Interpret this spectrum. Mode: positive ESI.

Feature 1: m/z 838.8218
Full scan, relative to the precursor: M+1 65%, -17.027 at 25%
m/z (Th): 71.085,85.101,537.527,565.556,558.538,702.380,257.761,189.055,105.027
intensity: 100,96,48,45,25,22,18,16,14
C53H108NO5+; most likely C53H104O5 as [M+NH4]+. No structure assigned. Estimated probability 0.80. RT = 28.4 min Energy setting: 30.
Assigned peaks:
71.085 C5H11+
85.101 C6H13+

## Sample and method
Sample origin: Mus musculus
Mass spectrometer: Thermo Q Exactive Orbitrap
Preparation in this study: Modified Folch extraction (methanol/chloroform/water 5:5:2) with internal standards; UHPLC on Accucore C30 column, Q Exactive Orbitrap, positive mode, full MS 200-2000 m/z with data-dependent MS2.
Run details: genotype: Bckdha knockout; strain: 3T3-L1; cobalamin: 500 nM; time: 96 h; dose: 100 uM; treatment: iso-FA 16:0[D7] tracer; material: differentiated adipocytes (cultured cells)
Project: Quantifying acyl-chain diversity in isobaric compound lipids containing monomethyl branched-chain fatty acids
